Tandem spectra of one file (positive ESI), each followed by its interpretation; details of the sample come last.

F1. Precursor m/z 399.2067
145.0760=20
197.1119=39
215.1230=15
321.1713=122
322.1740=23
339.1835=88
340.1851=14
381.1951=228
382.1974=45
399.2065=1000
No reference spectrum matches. No confident formula. Losses from the precursor: H2O to 381.1951. Small ions: 145.0760 C9H9N2+. It comes off at 232 s.

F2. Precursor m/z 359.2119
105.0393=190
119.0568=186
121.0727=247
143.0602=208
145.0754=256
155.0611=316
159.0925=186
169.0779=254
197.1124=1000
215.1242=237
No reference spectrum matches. No confident formula. Small ions: 143.0602 C9H7N2+. It comes off at 232 s.

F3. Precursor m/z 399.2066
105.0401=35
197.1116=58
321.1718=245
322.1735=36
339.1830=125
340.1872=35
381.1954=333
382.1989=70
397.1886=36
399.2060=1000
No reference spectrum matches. No confident formula. Losses from the precursor: H2O to 381.1954. It comes off at 234 s.

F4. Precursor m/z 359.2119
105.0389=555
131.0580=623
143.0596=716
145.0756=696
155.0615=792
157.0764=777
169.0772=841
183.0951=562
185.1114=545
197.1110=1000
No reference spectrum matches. No confident formula. Small ions: 157.0764 C10H9N2+, 145.0756 C9H9N2+. It comes off at 235 s.

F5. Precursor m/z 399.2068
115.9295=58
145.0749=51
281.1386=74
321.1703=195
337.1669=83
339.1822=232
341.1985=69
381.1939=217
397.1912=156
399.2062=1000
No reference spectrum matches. No confident formula. It comes off at 235 s.

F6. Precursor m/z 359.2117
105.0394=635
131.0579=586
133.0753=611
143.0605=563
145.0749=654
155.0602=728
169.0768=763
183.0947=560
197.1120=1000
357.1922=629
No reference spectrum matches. No confident formula. Small ions: 143.0605 C9H7N2+. It comes off at 236 s.

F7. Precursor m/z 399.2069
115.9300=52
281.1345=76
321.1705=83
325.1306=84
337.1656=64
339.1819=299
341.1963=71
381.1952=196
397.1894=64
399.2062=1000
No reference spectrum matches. No confident formula. Losses from the precursor: H2O to 381.1952. It comes off at 237 s.

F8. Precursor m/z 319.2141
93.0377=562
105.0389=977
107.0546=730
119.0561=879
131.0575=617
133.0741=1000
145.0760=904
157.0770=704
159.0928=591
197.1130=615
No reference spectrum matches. No confident formula. Small ions: 145.0760 C9H9N2+. It comes off at 237 s.

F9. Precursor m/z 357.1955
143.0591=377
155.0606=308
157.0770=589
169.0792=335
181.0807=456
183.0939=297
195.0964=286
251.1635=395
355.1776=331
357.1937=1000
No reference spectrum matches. No confident formula. Small ions: 155.0606 C10H7N2+. It comes off at 238 s.

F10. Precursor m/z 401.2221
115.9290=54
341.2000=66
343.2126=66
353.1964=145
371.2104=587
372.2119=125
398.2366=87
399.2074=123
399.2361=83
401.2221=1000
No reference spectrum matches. No confident formula. Losses from the precursor: CH2O to 371.2104, C2H4O2 to 341.2000. It comes off at 241 s.

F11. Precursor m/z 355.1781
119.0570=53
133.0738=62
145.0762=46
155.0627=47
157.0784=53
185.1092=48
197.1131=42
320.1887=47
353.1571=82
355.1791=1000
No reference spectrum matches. No confident formula. Small ions: 145.0762 C9H9N2+. It comes off at 242 s.

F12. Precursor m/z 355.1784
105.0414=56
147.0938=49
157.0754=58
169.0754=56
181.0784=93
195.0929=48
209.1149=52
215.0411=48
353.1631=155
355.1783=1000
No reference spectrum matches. No confident formula. It comes off at 243 s.

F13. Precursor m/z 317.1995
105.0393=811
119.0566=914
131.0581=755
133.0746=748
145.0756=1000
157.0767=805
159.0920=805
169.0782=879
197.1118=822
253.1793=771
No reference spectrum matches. No confident formula. Small ions: 159.0920 C10H11N2+, 145.0756 C9H9N2+. Commonly read as 159.0920 (tryptophan immonium), though other structures fit. It comes off at 247 s.

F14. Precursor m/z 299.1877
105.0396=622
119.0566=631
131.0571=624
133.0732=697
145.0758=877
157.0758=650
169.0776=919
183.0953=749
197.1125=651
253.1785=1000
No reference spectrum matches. No confident formula. Small ions: 157.0758 C10H9N2+, 145.0758 C9H9N2+. It comes off at 247 s.

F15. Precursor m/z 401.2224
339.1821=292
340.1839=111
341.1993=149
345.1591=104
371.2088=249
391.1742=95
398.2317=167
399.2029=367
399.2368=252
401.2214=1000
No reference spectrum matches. No confident formula. Losses from the precursor: C4H8 to 345.1591. It comes off at 247 s.

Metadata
Source: Lobophytum sp.
Instrument: maXis
Study design: Extracts of soft corals of the genus Lobophytum collected at Sabang Island were profiled by LC-MS/MS for diterpenes (cembranoids) and analysed by molecular networking.
Sample metadata: material: soft coral extract
Dataset: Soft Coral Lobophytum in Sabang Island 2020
